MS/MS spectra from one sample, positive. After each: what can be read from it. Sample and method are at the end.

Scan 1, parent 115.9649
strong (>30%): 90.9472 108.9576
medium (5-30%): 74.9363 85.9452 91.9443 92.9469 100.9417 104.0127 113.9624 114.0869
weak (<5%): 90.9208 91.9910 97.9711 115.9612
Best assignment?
Likely inorganic or metal-containing ion. Elutes at 901 s.

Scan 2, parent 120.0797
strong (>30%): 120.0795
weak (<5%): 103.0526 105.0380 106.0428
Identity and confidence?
Composition C8H10N+; not identified further. Possibly formed in the source. Elutes at 125 s.

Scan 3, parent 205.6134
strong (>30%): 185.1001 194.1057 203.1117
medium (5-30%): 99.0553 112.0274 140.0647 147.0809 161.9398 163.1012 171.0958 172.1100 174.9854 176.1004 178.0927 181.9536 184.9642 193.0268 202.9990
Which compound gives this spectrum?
No confident formula. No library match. Elutes at 267 s.

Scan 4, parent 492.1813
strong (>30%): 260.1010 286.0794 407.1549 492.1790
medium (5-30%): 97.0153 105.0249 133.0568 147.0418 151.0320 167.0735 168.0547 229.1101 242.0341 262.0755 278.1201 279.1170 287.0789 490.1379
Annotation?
No confident formula. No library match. Elutes at 78 s.

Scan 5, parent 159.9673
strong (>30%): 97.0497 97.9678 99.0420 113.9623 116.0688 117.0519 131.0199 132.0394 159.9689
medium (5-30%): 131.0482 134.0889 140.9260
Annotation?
Losses from the precursor: CH2O2 to 113.9623. No confident formula. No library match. Elutes at 47 s.

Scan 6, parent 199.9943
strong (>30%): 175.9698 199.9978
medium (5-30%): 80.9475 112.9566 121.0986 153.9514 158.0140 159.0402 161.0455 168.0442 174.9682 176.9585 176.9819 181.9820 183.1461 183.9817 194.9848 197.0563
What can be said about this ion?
Losses from the precursor: H2O to 181.9820, C2H6O to 153.9514. No confident formula. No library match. Elutes at 379 s.

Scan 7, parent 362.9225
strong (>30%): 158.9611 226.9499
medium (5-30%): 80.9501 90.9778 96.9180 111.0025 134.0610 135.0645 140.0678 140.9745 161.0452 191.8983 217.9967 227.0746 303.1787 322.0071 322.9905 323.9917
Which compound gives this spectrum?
Likely inorganic or metal-containing ion. A better scan would help confirm this. Elutes at 844 s.

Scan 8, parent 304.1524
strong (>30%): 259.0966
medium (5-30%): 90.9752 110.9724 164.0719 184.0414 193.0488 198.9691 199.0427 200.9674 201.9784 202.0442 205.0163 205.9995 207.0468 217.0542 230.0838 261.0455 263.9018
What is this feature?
Tentative composition C17H22NO4+. A better scan would help confirm this. Some main peaks are unassigned, so the spectrum may be mixed. Elutes at 58 s.

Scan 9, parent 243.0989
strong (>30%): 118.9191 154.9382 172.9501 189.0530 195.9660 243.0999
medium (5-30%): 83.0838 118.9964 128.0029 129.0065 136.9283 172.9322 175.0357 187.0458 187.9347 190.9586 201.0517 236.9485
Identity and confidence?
Losses from the precursor: C3H6 to 201.0517, C5H8 to 175.0357. Small ions: 83.0838 C6H11+. No confident formula. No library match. Elutes at 470 s.

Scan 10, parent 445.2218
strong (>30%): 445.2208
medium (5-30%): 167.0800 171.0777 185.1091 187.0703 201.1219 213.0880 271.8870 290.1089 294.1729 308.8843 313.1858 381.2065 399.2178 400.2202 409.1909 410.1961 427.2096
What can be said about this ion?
Losses from the precursor: H2O to 427.2096, CH2O2 + H2O to 381.2065. Candidate ion formulas, none certain: C23H30FN4O4+ (score 0.10, explains 81%). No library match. Elutes at 323 s.

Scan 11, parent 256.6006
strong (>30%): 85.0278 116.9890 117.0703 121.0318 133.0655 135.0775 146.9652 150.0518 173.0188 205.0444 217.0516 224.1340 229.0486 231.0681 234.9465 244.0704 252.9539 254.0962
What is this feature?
No confident formula. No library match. Elutes at 365 s.

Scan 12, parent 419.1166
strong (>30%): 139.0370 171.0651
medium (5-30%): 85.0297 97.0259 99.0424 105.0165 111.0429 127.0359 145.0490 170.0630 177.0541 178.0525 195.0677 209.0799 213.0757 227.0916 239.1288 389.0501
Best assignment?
C17H23O12+; most likely C17H22O12 as [M+H]+. No structure assigned. A better scan would help confirm this. Elutes at 93 s.
Annotated peaks: 99.0424 C5H7O2+; 105.0165 C3H5O4+; 111.0429 C6H7O2+; 139.0370 C7H7O3+; 145.0490 C6H9O4+; 171.0651 C8H11O4+; 177.0541 C10H9O3+; 209.0799 C11H13O4+; 213.0757 C10H13O5+; 227.0916 C11H15O5+
Ranked candidates for C17H22O12 [M+H]+: COc1cc(OC2OC(COC(=O)CC(=O)O)C(O)C(O)C2O)cc(OC)c1O (in silico): 0.10; COc1cc(OC2OC(COC(=O)CC(=O)O)C(O)C(O)C2O)cc(O)c1OC (in silico): 0.05; none of these: 0.85

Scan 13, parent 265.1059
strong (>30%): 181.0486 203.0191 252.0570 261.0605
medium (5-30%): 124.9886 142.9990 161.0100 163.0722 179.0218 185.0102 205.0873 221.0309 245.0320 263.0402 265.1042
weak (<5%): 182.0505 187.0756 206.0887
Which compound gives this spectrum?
Likely metal adduct ion. Elutes at 144 s.

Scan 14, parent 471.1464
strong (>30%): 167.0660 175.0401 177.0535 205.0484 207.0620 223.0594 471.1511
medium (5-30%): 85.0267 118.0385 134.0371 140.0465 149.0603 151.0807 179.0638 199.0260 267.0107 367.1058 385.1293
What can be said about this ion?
C21H27O12+; most likely C21H26O12 as [M+H]+. No structure assigned. A better scan would help confirm this. Elutes at 197 s.
Annotated peaks: 85.0267 C4H5O2+; 149.0603 C9H9O2+; 177.0535 C10H9O3+; 205.0484 C11H9O4+; 223.0594 C11H11O5+; 267.0107 C11H7O8+; 471.1511 precursor

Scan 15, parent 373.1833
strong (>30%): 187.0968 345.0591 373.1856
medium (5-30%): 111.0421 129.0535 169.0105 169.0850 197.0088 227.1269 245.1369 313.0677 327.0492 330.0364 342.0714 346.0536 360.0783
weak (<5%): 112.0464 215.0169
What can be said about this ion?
Composition C18H29O8+; not identified further. A better scan would help confirm this. Elutes at 314 s.

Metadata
Source: Citrus sinensis
Instrument: maXis 4G
Study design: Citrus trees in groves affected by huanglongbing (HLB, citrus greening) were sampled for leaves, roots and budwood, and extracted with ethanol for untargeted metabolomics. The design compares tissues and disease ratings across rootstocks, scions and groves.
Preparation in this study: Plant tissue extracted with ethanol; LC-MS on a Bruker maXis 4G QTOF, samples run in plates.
Strain: Valencia
Material: Leaf
Hlb disease rating: 5
Genotype: rootstock: Swingle
Data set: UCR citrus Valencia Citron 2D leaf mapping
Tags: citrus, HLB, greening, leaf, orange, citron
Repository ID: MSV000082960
